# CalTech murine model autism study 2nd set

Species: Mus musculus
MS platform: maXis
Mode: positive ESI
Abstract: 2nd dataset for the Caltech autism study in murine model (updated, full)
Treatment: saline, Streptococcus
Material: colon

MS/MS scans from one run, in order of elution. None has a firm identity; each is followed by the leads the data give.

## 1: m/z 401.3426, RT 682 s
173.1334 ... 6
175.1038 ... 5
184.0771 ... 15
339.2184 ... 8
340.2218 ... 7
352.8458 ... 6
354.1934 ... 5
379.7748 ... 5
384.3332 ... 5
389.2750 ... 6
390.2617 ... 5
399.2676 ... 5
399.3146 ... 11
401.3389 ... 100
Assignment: By mass alone: 173.1334 C13H17+.

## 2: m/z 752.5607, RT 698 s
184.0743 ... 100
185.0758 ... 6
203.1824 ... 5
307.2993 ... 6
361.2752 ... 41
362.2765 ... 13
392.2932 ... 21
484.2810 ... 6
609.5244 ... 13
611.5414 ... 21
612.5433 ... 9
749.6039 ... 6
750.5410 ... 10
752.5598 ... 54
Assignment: Best ion formula, uncertain: C43H79NO7P+.
Peak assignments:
752.5598: precursor
611.5414: C41H71O3+
392.2932: C20H43NO4P+
361.2752: C23H37O3+
184.0743: C5H15NO4P+

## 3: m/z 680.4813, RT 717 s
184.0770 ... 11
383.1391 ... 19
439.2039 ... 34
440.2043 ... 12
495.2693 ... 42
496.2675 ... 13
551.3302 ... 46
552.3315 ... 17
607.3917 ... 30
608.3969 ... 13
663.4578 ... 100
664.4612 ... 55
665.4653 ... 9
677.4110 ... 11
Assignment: Likely Tris(2,4-di-tert-butylphenyl)phosphate, CC(C)(C)c1ccc(OP(=O)(Oc2ccc(C(C)(C)C)cc2C(C)(C)C)Oc2ccc(C(C)(C)C)cc2C(C)(C)C)c(C(C)(C)C)c1 (C42H63O4P, [M+NH4]+). This scan alone may not settle the call.
Ranked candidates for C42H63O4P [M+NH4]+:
Tris(2,4-di-tert-butylphenyl)phosphate, CC(C)(C)c1ccc(OP(=O)(Oc2ccc(C(C)(C)C)cc2C(C)(C)C)Oc2ccc(C(C)(C)C)cc2C(C)(C)C)c(C(C)(C)C)c1 (0.75)
not listed (0.25)
Peak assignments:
663.4578: C42H64O4P+ (NH3 lost)
607.3917: C38H56O4P+ (C4H11N lost)
551.3302: C34H48O4P+
495.2693: C30H40O4P+
439.2039: C26H32O4P+
184.0770: C12H10NO+

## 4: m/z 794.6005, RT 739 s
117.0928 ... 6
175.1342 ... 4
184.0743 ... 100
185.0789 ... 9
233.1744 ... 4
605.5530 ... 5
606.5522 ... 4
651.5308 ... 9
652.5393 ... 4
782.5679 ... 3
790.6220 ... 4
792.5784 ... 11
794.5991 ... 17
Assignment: Tentatively the lipid PC O-38:6 (C46H82NO7P, [M+H]+). What was isolated is the M+2 isotope of that ion.

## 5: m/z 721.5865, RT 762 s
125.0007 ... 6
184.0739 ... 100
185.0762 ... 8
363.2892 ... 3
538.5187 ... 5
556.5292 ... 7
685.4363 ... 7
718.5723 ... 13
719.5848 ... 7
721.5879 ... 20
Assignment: Probably SM 34:0;O3, C39H81N2O7P, as [M+H]+. This scan alone may not settle the call.
Peak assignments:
721.5879: precursor
184.0739: C5H15NO4P+
125.0007: C2H6O4P+

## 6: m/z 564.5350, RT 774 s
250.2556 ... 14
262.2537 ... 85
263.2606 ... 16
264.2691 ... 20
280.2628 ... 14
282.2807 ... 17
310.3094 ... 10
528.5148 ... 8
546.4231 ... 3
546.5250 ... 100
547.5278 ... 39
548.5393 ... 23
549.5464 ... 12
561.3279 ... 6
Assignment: C36H70NO3+; most likely C36H69NO3 as [M+H]+. No structure assigned. This scan alone may not settle the call.
Peak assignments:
546.5250: C36H68NO2+ (H2O lost)
528.5148: C36H66NO+ (2 H2O lost)
282.2807: C18H36NO+
264.2691: C18H34N+
262.2537: C18H32N+
250.2556: C17H32N+

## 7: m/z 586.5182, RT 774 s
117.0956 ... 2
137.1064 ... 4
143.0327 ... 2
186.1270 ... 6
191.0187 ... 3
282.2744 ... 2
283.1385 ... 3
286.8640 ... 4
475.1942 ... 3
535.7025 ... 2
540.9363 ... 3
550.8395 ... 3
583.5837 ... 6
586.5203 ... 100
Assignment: Composition C36H69NNaO3+; not identified further. This ion alone may not settle the call.

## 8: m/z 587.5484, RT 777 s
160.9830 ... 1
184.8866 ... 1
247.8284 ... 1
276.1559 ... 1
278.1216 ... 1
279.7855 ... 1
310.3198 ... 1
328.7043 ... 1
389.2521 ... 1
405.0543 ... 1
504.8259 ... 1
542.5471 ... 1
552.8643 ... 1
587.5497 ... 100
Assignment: Composition C36H72N2NaO2+; not identified further. This ion alone may not settle the call.

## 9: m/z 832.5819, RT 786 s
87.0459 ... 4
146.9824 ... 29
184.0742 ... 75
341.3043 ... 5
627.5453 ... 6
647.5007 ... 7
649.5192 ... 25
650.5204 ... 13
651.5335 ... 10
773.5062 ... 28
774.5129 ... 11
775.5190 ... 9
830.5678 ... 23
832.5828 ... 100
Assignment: Best ion formula, uncertain: C46H84NNaO8P+. Class: Glycerophospholipids.
Peak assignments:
832.5828: precursor
775.5190: C42H75NNaO8P+•
774.5129: C42H74NNaO8P+ (C4H10 lost)
146.9824: C2H5NaO4P+

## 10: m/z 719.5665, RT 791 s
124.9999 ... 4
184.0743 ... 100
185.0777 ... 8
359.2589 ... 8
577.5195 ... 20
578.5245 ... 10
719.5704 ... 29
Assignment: C39H80N2O7P+; most likely C39H79N2O7P as [M+H]+. No structure assigned. This scan alone may not settle the call.
Peak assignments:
719.5704: precursor
359.2589: C23H35O3+
184.0743: C5H15NO4P+

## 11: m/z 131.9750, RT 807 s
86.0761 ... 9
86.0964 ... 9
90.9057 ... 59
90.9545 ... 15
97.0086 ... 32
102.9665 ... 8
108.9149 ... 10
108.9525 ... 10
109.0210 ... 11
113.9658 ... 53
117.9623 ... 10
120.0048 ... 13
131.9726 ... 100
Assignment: Likely inorganic or metal-containing ion.

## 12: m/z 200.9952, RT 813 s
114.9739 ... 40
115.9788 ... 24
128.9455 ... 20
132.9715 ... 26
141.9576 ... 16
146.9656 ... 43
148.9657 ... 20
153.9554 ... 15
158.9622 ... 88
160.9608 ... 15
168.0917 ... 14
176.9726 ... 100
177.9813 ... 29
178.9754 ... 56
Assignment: Likely inorganic or metal-containing ion.

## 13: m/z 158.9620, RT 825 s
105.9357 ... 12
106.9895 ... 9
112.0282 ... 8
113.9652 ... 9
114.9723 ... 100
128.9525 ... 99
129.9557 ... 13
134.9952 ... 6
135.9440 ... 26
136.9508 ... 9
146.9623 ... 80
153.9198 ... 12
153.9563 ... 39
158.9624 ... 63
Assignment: Likely inorganic or metal-containing ion.

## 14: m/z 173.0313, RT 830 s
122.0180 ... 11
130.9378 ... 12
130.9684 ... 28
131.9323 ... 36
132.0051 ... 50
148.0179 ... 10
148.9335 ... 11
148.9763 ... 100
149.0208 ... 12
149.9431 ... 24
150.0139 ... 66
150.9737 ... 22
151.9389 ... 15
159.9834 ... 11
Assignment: Likely inorganic or metal-containing ion.

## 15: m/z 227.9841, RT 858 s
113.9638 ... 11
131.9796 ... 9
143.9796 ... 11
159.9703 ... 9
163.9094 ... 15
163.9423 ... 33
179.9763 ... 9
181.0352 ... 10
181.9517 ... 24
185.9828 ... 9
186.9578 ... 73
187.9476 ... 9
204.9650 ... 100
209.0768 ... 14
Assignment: Likely inorganic or metal-containing ion.

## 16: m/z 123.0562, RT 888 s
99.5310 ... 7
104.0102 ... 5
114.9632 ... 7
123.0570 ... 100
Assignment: Best ion formula, uncertain: C6H7N2O+. This scan alone may not settle the call.
